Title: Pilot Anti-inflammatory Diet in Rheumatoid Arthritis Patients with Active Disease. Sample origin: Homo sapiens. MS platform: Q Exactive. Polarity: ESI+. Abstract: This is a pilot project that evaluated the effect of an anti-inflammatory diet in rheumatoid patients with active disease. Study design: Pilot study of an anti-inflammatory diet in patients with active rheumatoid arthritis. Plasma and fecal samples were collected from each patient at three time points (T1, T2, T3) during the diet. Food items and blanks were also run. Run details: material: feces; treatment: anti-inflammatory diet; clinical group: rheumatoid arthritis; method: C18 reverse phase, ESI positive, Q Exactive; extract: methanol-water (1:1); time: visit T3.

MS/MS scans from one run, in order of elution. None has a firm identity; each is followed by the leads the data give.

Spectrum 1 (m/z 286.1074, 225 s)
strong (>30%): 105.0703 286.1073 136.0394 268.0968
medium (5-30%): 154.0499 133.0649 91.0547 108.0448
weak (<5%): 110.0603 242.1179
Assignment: Tentatively 2-hydroxy-5-(3-phenylpropanoylamino)benzoic acid, O=C(CCc1ccccc1)Nc1ccc(O)c(C(=O)O)c1 (C16H15NO4, [M+H]+). Likely class: Benzene and substituted derivatives. Confidence 0.68.
Possible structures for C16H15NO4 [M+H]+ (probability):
  2-hydroxy-5-(3-phenylpropanoylamino)benzoic acid, O=C(CCc1ccccc1)Nc1ccc(O)c(C(=O)O)c1 68%
  none of these 32%
Annotated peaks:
  91.0547 = C7H7+
  105.0703 = C8H9+
  108.0448 = C6H6NO+
  133.0649 = C9H9O+
  136.0394 = C7H6NO2+
  154.0499 = C7H8NO3+
  268.0968 = C16H14NO3+
  286.1073 = precursor

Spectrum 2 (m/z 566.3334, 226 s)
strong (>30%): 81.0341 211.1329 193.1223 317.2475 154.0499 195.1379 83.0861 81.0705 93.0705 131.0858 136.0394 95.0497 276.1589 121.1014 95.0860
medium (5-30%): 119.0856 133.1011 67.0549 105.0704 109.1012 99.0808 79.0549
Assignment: By mass alone: 154.0499 C7H8NO3+, 133.1011 C10H13+, 131.0858 C10H11+, 121.1014 C9H13+, 119.0856 C9H11+, 109.1012 C8H13+, 105.0704 C8H9+, 99.0808 C6H11O+, 95.0860 C7H11+, 95.0497 C6H7O+, 93.0705 C7H9+, 83.0861 C6H11+, 81.0705 C6H9+, 81.0341 C5H5O+, 79.0549 C6H7+, 67.0549 C5H7+. Ranked ion formulas (unconfirmed): C30H48NO9+, score 0.47.

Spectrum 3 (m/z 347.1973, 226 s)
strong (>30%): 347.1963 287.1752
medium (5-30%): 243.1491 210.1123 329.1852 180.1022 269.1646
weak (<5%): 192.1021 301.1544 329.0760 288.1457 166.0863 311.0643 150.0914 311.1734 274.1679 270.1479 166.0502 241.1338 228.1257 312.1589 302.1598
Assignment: Best ion formula, uncertain: C19H27N2O4+. Confidence 0.71.
Annotated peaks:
  150.0914 = C9H12NO+
  166.0863 = C9H12NO2+
  180.1022 = C10H14NO2+
  192.1021 = C11H14NO2+
  210.1123 = C11H16NO3+
  243.1491 = C15H19N2O+
  269.1646 = C17H21N2O+
  287.1752 = C17H23N2O2+
  301.1544 = C17H21N2O3+
  347.1963 = precursor

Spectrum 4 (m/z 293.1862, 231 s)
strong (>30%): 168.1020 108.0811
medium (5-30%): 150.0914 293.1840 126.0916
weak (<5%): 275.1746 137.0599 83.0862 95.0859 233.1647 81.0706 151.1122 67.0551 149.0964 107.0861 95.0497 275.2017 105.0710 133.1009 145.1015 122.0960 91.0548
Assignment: Best ion formula, uncertain: C16H25N2O3+. This scan alone may not settle the call. Confidence 0.89.
Annotated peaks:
  108.0811 = C7H10N+
  126.0916 = C7H12NO+
  137.0599 = C8H9O2+
  150.0914 = C9H12NO+
  168.1020 = C9H14NO2+
  293.1840 = precursor

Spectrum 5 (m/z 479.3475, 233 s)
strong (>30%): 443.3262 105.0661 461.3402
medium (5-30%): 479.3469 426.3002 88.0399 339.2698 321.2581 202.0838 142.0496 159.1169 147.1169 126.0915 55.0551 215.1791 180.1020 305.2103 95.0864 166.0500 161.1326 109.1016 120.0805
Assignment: Likely formula C27H46N2O5 ([M+H]+, ion C27H47N2O5+). Likely class: Steroids and steroid derivatives. Confidence 0.78.
Annotated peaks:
  55.0551 = C4H7+
  88.0399 = C3H6NO2+
  95.0864 = C7H11+
  105.0661 = C3H9N2O2+
  109.1016 = C8H13+
  120.0805 = C8H10N+
  126.0915 = C7H12NO+
  142.0496 = C6H8NO3+
  147.1169 = C11H15+
  159.1169 = C12H15+
  161.1326 = C12H17+
  166.0500 = C8H8NO3+
  180.1020 = C10H14NO2+
  215.1791 = C16H23+
  321.2581 = C24H33+
  339.2698 = C24H35O+
  426.3002 = C27H40NO3+
  443.3262 = C27H43N2O3+
  479.3469 = precursor

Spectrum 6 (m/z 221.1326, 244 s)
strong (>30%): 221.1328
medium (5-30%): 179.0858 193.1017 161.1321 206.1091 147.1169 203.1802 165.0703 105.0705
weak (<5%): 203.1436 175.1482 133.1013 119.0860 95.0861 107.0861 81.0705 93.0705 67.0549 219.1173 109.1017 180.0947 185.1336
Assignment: Best ion formula, uncertain: C17H17+. Confidence 0.76.
Annotated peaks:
  67.0549 = C5H7+
  81.0705 = C6H9+
  93.0705 = C7H9+
  95.0861 = C7H11+
  105.0705 = C8H9+
  107.0861 = C8H11+
  119.0860 = C9H11+
  133.1013 = C10H13+
  165.0703 = C13H9+
  179.0858 = C14H11+
  193.1017 = C15H13+
  206.1091 = C16H14+•
  221.1328 = precursor

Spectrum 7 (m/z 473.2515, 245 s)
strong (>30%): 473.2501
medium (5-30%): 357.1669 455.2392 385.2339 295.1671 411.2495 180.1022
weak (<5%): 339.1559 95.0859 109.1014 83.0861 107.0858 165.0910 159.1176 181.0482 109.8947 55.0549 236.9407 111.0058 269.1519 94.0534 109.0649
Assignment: Likely formula C25H38O7 ([M+Na]+, ion C25H38NaO7+). Confidence 0.72.
Possible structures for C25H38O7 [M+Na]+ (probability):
  CCC(C)(C)C(=O)OC1CC(C)(O)C=C2C(O)=CC(C)C(CCC3CC(O)CC(=O)O3)C21 19%
  none of these 81%
Annotated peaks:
  55.0549 = C4H7+
  83.0861 = C6H11+
  95.0859 = C7H11+
  107.0858 = C8H11+
  109.0649 = C7H9O+
  109.1014 = C8H13+
  111.0058 = C3H4NaO3+
  159.1176 = C12H15+
  165.0910 = C10H13O2+
  181.0482 = C7H10NaO4+
  269.1519 = C16H22NaO2+
  295.1671 = C18H24NaO2+
  357.1669 = C19H26NaO5+
  473.2501 = precursor

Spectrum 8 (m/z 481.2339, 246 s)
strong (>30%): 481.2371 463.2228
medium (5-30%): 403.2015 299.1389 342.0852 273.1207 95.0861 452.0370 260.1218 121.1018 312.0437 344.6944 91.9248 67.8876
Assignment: Ranked ion formulas (unconfirmed): C27H33N2O6+, score 0.67. Under C27H33N2O6+: fragments: 463.2228 C27H31N2O5+, 403.2015 C25H27N2O3+, 299.1389 C17H19N2O3+, 121.1018 C9H13+, 95.0861 C7H11+.

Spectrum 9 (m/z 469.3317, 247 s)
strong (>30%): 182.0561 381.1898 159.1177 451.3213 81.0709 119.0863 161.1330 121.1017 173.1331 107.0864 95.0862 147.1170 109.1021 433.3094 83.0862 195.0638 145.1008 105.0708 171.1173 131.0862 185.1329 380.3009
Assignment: The ion is C30H45O4+. Confidence 0.99.
Annotated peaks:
  81.0709 = C6H9+
  83.0862 = C6H11+
  95.0862 = C7H11+
  105.0708 = C8H9+
  107.0864 = C8H11+
  109.1021 = C8H13+
  119.0863 = C9H11+
  121.1017 = C9H13+
  131.0862 = C10H11+
  145.1008 = C11H13+
  147.1170 = C11H15+
  159.1177 = C12H15+
  161.1330 = C12H17+
  171.1173 = C13H15+
  173.1331 = C13H17+
  185.1329 = C14H17+
  433.3094 = C30H41O2+
  451.3213 = C30H43O3+

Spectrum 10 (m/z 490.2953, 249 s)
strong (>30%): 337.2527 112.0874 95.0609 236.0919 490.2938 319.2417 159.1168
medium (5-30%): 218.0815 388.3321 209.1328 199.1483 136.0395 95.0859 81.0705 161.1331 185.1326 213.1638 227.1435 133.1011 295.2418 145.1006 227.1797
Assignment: Best ion formula, uncertain: C31H40NO4+. This ion alone may not settle the call. Confidence 0.56.
Annotated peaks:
  81.0705 = C6H9+
  95.0859 = C7H11+
  133.1011 = C10H13+
  136.0395 = C7H6NO2+
  145.1006 = C11H13+
  159.1168 = C12H15+
  161.1331 = C12H17+
  185.1326 = C14H17+
  199.1483 = C15H19+
  209.1328 = C16H17+
  213.1638 = C16H21+
  218.0815 = C12H12NO3+
  227.1435 = C16H19O+
  227.1797 = C17H23+
  236.0919 = C12H14NO4+
  295.2418 = C22H31+
  319.2417 = C24H31+
  337.2527 = C24H33O+
  490.2938 = precursor

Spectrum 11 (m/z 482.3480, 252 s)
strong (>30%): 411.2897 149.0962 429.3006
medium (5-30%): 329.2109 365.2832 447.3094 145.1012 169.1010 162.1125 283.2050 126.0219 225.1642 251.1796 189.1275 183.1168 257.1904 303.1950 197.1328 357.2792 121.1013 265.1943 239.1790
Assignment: Likely formula C27H44O6 ([M+NH4]+, ion C27H48NO6+). This scan alone may not settle the call. Confidence 0.84.
Possible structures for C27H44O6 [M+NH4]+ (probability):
  Ecdysone, CC(C(O)CCC(C)(C)O)C1CCC2(O)C3=CC(=O)C4CC(O)C(O)CC4(C)C3CCC12C 12%
  Ponasterone A, CC(C)CCC(O)C(C)(O)C1CCC2(O)C3=CC(=O)C4CC(O)C(O)CC4(C)C3CCC12C 6%
  CC(=CCCC(C)C1CCC2C3C(O)CC4CC(O)CC(O)C4(C)C3CC(O)C12C)C(=O)O 3%
  none of these 79%
Annotated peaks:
  121.1013 = C9H13+
  145.1012 = C11H13+
  149.0962 = C10H13O+
  162.1125 = C7H16NO3+
  169.1010 = C13H13+
  183.1168 = C14H15+
  189.1275 = C13H17O+
  197.1328 = C15H17+
  225.1642 = C17H21+
  239.1790 = C18H23+
  251.1796 = C19H23+
  257.1904 = C18H25O+
  357.2792 = C24H37O2+
  365.2832 = C26H37O+
  411.2897 = C27H39O3+
  429.3006 = C27H41O4+

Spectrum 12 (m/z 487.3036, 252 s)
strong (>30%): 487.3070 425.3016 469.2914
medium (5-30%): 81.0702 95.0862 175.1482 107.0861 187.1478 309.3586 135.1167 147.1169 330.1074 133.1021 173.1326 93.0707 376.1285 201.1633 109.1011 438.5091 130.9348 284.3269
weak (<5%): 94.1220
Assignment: By mass alone: 173.1326 C13H17+, 147.1169 C11H15+, 135.1167 C10H15+, 109.1011 C8H13+, 107.0861 C8H11+, 95.0862 C7H11+, 81.0702 C6H9+. Ranked ion formulas (unconfirmed): C27H44NaO6+, score 0.16.

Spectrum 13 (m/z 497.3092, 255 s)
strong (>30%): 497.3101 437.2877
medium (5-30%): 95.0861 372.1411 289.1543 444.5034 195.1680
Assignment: Mass differences fit C2H4O2 to 437.2877. By mass alone: 95.0861 C7H11+.

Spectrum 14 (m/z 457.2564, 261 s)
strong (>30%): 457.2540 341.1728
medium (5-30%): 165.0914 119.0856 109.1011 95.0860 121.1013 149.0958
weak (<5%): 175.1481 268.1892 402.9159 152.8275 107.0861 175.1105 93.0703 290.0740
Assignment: By mass alone: 121.1013 C9H13+, 119.0856 C9H11+, 109.1011 C8H13+, 107.0861 C8H11+, 95.0860 C7H11+, 93.0703 C7H9+.

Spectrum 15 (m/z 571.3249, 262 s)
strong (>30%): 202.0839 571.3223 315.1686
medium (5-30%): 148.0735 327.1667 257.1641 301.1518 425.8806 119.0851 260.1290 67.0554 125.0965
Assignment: By mass alone: 125.0965 C8H13O+, 119.0851 C9H11+.

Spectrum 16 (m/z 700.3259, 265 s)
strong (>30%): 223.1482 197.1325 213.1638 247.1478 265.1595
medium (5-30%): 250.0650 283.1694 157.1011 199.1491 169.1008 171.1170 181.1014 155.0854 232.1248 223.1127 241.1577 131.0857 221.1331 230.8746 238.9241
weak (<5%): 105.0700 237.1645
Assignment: By mass alone: 171.1170 C13H15+, 169.1008 C13H13+, 157.1011 C12H13+, 155.0854 C12H11+, 131.0857 C10H11+. Ranked ion formulas (unconfirmed): C44H46NO7+, score 0.32.

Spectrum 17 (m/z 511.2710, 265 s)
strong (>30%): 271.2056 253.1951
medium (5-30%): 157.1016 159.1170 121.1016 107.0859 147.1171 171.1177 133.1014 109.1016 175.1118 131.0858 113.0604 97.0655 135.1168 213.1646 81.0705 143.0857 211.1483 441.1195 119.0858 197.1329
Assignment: By mass alone: 171.1177 C13H15+, 159.1170 C12H15+, 157.1016 C12H13+, 147.1171 C11H15+, 143.0857 C11H11+, 135.1168 C10H15+, 133.1014 C10H13+, 131.0858 C10H11+, 121.1016 C9H13+, 119.0858 C9H11+, 113.0604 C6H9O2+, 109.1016 C8H13+, 107.0859 C8H11+, 97.0655 C6H9O+, 81.0705 C6H9+.

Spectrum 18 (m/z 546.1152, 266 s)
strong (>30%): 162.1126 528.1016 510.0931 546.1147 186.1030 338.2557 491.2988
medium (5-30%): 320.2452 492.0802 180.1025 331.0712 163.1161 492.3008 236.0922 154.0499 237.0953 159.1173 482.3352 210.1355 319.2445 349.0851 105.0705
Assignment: By mass alone: 162.1126 C7H16NO3+, 159.1173 C12H15+, 154.0499 C7H8NO3+, 105.0705 C8H9+.

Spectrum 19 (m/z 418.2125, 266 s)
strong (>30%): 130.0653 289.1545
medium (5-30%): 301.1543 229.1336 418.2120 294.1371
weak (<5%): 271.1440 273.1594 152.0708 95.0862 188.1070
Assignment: Likely formula C25H27N3O3 ([M+H]+, ion C25H28N3O3+). Confidence 0.88.
Annotated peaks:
  130.0653 = C9H8N+
  229.1336 = C14H17N2O+
  289.1545 = C16H21N2O3+
  301.1543 = C17H21N2O3+
  418.2120 = precursor

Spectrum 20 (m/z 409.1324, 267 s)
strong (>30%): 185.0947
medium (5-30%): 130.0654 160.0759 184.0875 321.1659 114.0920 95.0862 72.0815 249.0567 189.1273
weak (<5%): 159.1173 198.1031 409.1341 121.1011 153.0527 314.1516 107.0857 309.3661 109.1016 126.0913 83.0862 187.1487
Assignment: Ranked ion formulas (unconfirmed): C21H21N4O3S+, score 0.51. Under C21H21N4O3S+: fragments: 198.1031 C12H12N3+, 189.1273 C13H17O+, 184.0875 C11H10N3+, 160.0759 C10H10NO+, 159.1173 C12H15+, 130.0654 C9H8N+, 121.1011 C9H13+, 114.0920 C6H12NO+, 95.0862 C7H11+, 72.0815 C4H10N+.

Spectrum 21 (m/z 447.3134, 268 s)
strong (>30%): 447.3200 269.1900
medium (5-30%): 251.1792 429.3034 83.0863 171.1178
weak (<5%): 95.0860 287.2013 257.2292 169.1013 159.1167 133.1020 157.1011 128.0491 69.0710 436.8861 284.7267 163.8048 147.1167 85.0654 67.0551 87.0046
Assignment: Mass differences fit H2O to 429.3034. By mass alone: 171.1178 C13H15+, 169.1013 C13H13+, 159.1167 C12H15+, 157.1011 C12H13+, 147.1167 C11H15+, 133.1020 C10H13+, 128.0491 C9H6N+, 95.0860 C7H11+, 85.0654 C5H9O+. Ranked ion formulas (unconfirmed): C27H44ClN2O+, score 0.28; C26H44N2O2P+, score 0.28.

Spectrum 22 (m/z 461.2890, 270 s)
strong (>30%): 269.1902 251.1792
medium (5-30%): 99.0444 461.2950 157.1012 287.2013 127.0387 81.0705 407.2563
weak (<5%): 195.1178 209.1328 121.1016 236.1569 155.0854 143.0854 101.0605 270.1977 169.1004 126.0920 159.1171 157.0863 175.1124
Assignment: Likely formula C27H40O6 ([M+H]+, ion C27H41O6+). Likely class: Steroids and steroid derivatives. Confidence 0.89.
Annotated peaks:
  81.0705 = C6H9+
  99.0444 = C5H7O2+
  121.1016 = C9H13+
  127.0387 = C6H7O3+
  143.0854 = C11H11+
  155.0854 = C12H11+
  157.1012 = C12H13+
  195.1178 = C15H15+
  209.1328 = C16H17+
  251.1792 = C19H23+
  269.1902 = C19H25O+
  287.2013 = C19H27O2+
  461.2950 = precursor
